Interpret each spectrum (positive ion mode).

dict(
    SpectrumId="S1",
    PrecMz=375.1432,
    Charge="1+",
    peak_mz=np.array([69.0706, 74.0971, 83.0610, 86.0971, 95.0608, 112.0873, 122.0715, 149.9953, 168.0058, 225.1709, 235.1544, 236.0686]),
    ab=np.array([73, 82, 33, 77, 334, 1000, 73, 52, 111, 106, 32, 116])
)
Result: Fragments with one fitting formula: 122.0715 C6H8N3+, 112.0873 C5H10N3+, 95.0608 C5H7N2+, 86.0971 C5H12N+, 74.0971 C4H12N+. Elutes at 102 s.

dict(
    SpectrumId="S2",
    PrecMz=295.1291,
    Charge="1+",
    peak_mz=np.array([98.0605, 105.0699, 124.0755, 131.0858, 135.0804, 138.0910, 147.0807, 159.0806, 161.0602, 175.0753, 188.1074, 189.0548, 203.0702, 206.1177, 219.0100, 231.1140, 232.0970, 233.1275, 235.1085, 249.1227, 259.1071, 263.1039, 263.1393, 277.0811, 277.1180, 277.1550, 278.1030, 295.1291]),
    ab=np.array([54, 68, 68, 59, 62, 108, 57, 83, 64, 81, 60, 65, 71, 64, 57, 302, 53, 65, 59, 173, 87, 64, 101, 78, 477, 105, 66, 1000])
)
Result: Neutral losses: NH3 to 278.1030, CH4O to 263.1039, C2H4O2 to 235.1085, CH2O2 + H2O to 231.1140. Best ion formula, uncertain: C14H19N2O5+. Confidence 0.60. Elutes at 102 s.

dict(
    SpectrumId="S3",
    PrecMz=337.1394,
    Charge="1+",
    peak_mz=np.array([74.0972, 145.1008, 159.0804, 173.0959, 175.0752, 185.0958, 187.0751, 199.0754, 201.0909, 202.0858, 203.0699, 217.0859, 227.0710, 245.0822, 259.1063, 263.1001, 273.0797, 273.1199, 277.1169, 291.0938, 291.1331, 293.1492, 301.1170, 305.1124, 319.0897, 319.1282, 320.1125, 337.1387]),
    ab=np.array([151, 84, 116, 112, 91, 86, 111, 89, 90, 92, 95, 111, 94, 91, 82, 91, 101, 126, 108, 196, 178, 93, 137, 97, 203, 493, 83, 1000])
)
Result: The ion is C16H21N2O6+. A better scan would help confirm this. Elutes at 103 s.

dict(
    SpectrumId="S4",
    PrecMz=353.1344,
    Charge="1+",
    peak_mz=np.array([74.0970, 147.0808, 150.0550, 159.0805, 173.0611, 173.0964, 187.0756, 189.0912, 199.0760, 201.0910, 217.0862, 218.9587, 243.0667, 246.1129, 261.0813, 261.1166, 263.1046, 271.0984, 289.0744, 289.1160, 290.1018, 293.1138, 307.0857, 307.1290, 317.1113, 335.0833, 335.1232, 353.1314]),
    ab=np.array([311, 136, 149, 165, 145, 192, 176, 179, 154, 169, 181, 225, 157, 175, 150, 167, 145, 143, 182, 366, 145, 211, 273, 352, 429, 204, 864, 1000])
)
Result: Neutral losses: CH2O2 to 307.1290, C2H4O2 to 293.1138, C8H13NO5 to 150.0550. Fragments with one fitting formula: 159.0805 C11H11O+, 150.0550 C8H8NO2+, 74.0970 C4H12N+. Elutes at 103 s.

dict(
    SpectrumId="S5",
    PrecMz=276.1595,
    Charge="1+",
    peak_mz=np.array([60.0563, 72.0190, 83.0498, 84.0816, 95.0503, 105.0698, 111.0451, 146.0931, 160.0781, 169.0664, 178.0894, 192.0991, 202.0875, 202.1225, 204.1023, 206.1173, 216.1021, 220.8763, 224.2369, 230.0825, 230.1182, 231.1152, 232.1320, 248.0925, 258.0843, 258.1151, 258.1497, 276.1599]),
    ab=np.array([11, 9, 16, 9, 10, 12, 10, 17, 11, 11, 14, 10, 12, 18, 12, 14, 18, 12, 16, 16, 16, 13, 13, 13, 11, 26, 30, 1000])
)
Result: Neutral losses: H2O to 258.1497, C2H6O to 230.1182. The ion is C16H22NO3+. Elutes at 103 s.

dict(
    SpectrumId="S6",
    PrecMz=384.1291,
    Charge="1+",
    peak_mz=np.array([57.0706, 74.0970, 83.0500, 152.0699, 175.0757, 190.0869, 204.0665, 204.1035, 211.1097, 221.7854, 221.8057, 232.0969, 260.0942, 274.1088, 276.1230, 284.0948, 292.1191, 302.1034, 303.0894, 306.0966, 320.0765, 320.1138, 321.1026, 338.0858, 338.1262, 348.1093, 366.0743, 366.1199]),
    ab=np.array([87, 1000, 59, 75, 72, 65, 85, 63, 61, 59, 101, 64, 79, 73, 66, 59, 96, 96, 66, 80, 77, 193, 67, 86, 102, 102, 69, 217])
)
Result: Neutral losses: H2O to 366.1199, 2 H2O to 348.1093, CH2O2 + H2O to 320.1138. C17H22NO9+; most likely C17H21NO9 as [M+H]+. No structure assigned. Confidence 0.84. Elutes at 104 s.

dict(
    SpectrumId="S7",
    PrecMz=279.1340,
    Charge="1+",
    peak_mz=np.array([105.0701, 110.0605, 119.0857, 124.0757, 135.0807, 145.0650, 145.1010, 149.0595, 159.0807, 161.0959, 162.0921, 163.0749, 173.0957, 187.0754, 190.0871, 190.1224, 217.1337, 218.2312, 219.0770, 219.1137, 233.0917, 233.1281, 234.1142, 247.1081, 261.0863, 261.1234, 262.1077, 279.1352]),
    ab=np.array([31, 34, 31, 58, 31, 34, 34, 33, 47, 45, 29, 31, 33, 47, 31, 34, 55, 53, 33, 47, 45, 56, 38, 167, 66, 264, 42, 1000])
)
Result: Neutral losses: H2O to 261.1234, CH4O to 247.1081, CH2O2 to 233.1281, C2H4O2 to 219.1137. Best ion formula, uncertain: C14H19N2O4+. Confidence 0.76. Elutes at 104 s.

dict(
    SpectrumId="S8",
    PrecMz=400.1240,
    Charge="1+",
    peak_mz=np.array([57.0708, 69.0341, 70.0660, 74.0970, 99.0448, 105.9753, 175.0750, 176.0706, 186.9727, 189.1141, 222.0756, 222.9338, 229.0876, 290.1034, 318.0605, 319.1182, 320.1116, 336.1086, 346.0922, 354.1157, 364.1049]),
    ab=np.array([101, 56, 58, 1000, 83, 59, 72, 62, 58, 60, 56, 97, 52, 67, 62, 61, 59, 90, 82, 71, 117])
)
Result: Neutral losses: 2 H2O to 364.1049. Fragments with one fitting formula: 99.0448 C5H7O2+, 74.0970 C4H12N+, 69.0341 C4H5O+. Elutes at 104 s.

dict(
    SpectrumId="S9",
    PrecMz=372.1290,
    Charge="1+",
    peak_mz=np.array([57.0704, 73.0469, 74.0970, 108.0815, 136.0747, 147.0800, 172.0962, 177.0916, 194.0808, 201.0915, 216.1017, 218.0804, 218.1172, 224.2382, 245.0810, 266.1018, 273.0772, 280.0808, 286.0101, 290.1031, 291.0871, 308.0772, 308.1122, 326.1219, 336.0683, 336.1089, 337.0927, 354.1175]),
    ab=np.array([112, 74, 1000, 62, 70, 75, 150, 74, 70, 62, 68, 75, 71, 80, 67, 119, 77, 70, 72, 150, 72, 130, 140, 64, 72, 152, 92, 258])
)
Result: Neutral losses: 2 H2O to 336.1089. Best ion formula, uncertain: C16H22NO9+. Confidence 0.64. Elutes at 105 s.

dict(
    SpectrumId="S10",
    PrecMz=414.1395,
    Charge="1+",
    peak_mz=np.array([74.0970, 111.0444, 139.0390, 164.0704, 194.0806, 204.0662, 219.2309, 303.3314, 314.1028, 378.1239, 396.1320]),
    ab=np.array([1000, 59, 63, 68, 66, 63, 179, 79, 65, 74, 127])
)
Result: Fragments with one fitting formula: 139.0390 C7H7O3+, 111.0444 C6H7O2+, 74.0970 C4H12N+. Candidate ion formulas, none certain: C18H24NO10+ 0.92. Elutes at 106 s.

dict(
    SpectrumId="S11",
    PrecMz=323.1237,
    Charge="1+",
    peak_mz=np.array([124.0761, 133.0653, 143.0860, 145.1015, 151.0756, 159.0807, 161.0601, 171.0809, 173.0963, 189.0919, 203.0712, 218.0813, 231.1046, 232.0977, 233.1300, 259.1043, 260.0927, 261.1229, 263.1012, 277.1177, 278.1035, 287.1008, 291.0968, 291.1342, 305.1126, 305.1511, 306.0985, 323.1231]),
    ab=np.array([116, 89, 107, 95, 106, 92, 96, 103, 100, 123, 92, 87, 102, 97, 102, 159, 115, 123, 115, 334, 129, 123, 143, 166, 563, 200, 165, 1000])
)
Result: Neutral losses: NH3 to 306.0985, CH3NO to 278.1035. C15H19N2O6+; most likely C15H18N2O6 as [M+H]+. No structure assigned. A better scan would help confirm this. Confidence 0.75. Elutes at 106 s.

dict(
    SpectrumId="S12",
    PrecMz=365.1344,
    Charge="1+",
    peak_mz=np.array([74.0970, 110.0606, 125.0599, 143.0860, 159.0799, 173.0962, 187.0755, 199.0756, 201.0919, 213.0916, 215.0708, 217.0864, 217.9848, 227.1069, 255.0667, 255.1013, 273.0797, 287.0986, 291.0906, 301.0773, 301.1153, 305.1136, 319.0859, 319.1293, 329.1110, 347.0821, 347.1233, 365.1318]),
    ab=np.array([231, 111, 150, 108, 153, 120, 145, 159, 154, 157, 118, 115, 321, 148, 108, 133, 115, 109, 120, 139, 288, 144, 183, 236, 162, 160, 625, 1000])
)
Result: Neutral losses: CH2O2 to 319.1293, C2H4O2 to 305.1136. Fragments with one fitting formula: 173.0962 C12H13O+, 143.0860 C11H11+, 125.0599 C7H9O2+, 110.0606 C6H8NO+, 74.0970 C4H12N+. Elutes at 107 s.

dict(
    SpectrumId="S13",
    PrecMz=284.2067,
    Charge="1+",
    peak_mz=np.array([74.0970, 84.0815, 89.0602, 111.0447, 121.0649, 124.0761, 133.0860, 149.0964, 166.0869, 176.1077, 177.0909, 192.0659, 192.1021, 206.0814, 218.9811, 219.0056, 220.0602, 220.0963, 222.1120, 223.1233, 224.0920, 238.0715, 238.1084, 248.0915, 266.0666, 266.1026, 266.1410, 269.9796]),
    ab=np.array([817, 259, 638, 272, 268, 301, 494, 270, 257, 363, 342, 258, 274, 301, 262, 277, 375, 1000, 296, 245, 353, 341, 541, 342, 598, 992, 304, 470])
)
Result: Best ion formula, uncertain: C12H30NO6+. A better scan would help confirm this. Elutes at 108 s.

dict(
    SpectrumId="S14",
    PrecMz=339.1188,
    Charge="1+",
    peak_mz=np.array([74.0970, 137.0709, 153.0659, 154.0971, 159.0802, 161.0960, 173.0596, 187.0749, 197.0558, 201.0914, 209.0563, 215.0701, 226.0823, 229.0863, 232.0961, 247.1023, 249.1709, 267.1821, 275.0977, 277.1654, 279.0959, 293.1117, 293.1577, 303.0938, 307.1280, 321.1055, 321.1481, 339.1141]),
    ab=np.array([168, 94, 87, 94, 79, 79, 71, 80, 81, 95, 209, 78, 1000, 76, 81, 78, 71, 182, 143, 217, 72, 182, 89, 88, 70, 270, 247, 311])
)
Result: Best ion formula, uncertain: C15H19N2O7+. A better scan would help confirm this. Elutes at 108 s.

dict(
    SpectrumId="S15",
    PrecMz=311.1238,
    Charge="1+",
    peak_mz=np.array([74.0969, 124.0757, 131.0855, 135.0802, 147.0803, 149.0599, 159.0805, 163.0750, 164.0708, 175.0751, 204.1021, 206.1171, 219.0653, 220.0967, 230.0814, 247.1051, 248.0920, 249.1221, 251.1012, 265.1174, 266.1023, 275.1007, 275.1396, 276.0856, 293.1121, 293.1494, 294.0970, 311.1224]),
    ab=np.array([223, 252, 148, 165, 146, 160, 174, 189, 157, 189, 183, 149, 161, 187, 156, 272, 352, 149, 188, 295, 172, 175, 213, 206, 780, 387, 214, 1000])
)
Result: Neutral losses: NH3 to 294.0970, CH3NO to 266.1023. Fragments with one fitting formula: 159.0805 C11H11O+, 131.0855 C10H11+, 124.0757 C7H10NO+, 74.0969 C4H12N+. Elutes at 109 s.

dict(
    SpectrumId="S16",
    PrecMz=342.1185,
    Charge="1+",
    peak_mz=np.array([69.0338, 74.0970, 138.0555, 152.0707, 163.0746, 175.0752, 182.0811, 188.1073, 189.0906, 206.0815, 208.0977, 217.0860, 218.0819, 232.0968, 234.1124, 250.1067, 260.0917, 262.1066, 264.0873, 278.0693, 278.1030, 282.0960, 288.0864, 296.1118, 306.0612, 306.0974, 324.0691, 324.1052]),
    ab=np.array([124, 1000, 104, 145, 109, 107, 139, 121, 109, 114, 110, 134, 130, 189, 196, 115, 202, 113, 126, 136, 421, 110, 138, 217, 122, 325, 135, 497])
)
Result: Neutral losses: 2 H2O to 306.0974, CH2O2 + H2O to 278.1030. C15H20NO8+; most likely C15H19NO8 as [M+H]+. No structure assigned. Confidence 0.84. Elutes at 109 s.

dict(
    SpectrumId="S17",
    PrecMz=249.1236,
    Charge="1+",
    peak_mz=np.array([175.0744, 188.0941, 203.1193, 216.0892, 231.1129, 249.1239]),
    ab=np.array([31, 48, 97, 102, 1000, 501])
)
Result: Neutral losses: H2O to 231.1129. C13H17N2O3+; most likely C13H16N2O3 as [M+H]+. No structure assigned. Confidence 0.72. Elutes at 109 s.
Candidates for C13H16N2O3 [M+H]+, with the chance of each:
  CC1=C(N2CC2)C(=O)C(CCO)=C(N2CC2)C1=O 7%
  Cc1c(CO)c2c(n1C)C(=O)C=C(N(C)C)C2=O 7%
  something else 86%

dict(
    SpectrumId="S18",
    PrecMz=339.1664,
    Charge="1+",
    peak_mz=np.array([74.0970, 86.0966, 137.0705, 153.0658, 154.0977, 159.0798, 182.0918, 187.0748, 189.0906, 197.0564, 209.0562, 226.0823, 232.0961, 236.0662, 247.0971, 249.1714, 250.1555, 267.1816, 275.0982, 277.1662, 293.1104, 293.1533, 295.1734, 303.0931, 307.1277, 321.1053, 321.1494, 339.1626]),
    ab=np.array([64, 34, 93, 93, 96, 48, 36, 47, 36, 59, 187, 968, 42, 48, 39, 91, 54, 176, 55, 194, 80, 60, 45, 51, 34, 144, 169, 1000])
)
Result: Fragments with one fitting formula: 154.0977 C7H12N3O+, 74.0970 C4H12N+. Candidate ion formulas, none certain: C15H23N4O5+ 0.19. Elutes at 110 s.

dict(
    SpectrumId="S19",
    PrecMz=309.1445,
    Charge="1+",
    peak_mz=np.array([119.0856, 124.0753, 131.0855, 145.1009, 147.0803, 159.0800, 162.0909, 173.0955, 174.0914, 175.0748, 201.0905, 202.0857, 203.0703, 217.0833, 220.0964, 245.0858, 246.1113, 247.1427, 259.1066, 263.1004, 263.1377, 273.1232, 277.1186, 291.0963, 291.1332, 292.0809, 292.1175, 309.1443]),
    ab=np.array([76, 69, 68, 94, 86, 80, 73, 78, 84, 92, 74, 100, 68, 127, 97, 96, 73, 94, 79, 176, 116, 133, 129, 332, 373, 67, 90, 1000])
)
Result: Neutral losses: CH4O to 277.1186, 2 H2O to 273.1232. Best ion formula, uncertain: C15H21N2O5+. A better scan would help confirm this. Elutes at 110 s.

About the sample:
Source given for the study: environmental samples
Instrument: Q Exactive HF
Preparation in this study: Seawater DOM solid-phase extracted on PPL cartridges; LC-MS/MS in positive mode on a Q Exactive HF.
Run details: setting: ocean cast 12; extract: PPL solid-phase extraction; method: LC-MS/MS positive mode, Q Exactive HF; material: seawater dissolved organic matter
Title: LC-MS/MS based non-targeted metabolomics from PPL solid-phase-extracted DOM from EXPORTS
